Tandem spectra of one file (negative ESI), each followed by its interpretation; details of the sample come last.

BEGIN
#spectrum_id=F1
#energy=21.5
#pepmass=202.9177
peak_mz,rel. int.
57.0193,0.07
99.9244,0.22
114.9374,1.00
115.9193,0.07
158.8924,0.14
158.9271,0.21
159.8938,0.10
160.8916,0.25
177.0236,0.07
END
Reads as inorganic or metal-containing ion. Elutes at 5.8 min.

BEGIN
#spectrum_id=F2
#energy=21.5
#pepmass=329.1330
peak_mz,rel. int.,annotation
163.0326,1.00,C8H7N2S-
165.9779,0.06,
166.9811,0.04,
329.1339,0.04,C18H21N2O2S- (precursor)
END
Ion C18H21N2O2S-, likely [M-H]- of C18H22N2O2S; structure open. Elutes at 5.9 min.

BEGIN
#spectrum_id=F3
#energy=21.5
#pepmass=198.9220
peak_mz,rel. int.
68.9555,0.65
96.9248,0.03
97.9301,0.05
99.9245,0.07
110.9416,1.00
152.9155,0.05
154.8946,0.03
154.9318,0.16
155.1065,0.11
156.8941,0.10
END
Reads as inorganic or metal-containing ion. Elutes at 6.0 min.

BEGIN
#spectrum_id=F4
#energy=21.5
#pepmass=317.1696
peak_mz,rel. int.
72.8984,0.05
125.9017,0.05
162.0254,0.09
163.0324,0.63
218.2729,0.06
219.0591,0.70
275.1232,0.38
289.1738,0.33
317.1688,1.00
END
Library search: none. Formula: undetermined. Precursor loses CO to 289.1738, C3H6 to 275.1232. Elutes at 6.0 min.

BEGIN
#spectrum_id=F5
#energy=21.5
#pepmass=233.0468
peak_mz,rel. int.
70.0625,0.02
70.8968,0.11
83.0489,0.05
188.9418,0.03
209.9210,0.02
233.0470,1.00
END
Reads as inorganic or metal-containing ion. The spectrum may be mixed. Elutes at 6.1 min.

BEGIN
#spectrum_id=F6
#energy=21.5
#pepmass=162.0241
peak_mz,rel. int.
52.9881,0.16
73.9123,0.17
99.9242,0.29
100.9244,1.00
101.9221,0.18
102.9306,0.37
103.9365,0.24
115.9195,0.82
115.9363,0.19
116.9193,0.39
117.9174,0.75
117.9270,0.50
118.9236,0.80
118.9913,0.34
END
Reads as inorganic or metal-containing ion. Elutes at 6.2 min.

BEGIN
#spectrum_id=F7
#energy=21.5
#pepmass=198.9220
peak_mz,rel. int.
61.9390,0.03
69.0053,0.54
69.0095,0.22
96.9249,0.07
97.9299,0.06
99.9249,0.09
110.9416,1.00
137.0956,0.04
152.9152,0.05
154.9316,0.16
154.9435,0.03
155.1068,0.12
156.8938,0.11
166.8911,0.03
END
Reads as inorganic or metal-containing ion. Elutes at 6.3 min.

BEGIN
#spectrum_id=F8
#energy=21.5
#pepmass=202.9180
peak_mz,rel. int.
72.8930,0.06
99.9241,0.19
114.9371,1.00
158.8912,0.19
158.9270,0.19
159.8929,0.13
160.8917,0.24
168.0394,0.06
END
Reads as inorganic or metal-containing ion. Elutes at 6.4 min.

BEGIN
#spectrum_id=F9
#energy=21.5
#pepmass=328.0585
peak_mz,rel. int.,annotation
75.0070,0.03,
89.0229,0.03,
94.0134,0.02,
117.8540,0.02,
162.0246,0.07,
163.0297,0.08,
164.0203,0.09,
164.0341,0.03,
165.0247,0.05,
165.9782,0.62,C7H4NS2-
220.9526,0.02,
328.0577,1.00,C16H14N3OS2- (precursor)
END
Ion C16H14N3OS2-, likely [M-H]- of C16H15N3OS2; structure open. Elutes at 6.7 min.

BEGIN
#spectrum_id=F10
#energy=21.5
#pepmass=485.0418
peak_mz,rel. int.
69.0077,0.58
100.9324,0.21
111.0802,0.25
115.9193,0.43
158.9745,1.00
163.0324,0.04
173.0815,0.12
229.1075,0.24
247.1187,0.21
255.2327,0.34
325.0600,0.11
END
Reads as inorganic or metal-containing ion. A better scan would help confirm this. Elutes at 6.7 min.

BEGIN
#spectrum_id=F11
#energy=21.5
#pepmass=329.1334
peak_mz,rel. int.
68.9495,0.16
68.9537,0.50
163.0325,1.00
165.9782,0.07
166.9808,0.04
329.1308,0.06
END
Ion formula probably C18H21N2O2S-. Elutes at 6.8 min.

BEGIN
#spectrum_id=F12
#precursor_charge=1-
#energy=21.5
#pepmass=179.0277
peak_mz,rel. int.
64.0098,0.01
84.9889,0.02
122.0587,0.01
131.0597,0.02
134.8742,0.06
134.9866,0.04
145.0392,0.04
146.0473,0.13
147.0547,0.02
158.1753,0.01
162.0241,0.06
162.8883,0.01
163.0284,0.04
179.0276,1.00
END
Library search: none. Formula: undetermined. Precursor loses H2S to 145.0392. Elutes at 6.8 min.

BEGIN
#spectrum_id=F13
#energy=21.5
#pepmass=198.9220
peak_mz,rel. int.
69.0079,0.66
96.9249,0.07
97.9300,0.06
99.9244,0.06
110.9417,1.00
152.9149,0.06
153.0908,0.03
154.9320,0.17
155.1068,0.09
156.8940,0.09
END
Reads as inorganic or metal-containing ion. Elutes at 6.9 min.

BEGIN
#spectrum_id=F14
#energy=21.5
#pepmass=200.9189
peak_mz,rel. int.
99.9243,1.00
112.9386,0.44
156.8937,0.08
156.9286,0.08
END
Reads as inorganic or metal-containing ion. The spectrum may be mixed. Elutes at 6.9 min.

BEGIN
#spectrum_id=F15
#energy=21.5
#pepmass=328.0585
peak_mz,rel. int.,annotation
70.9852,0.13,
162.0246,0.09,
163.0296,0.09,
164.0200,0.06,
164.0347,0.03,
165.0260,0.08,C8H7NOS-•
165.9781,0.44,C7H4NS2-
177.2064,0.02,
183.0018,0.02,
281.2482,0.20,
282.2527,0.11,
326.2088,0.02,
328.0579,1.00,C16H14N3OS2- (precursor)
END
Ion C16H14N3OS2-, likely [M-H]- of C16H15N3OS2; structure open. Elutes at 7.1 min.

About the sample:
Species: Solanum lycopersicum
Acquired on: Thermo Q Exactive Plus Orbitrap
Preparation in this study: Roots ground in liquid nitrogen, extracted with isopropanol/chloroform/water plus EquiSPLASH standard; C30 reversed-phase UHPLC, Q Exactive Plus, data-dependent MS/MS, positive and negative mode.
Sample: treatment: control (no waterlogging); method: C30 reversed phase, negative mode; extract: isopropanol/chloroform/methanol lipid extraction; strain: Moneymaker; material: roots
Study: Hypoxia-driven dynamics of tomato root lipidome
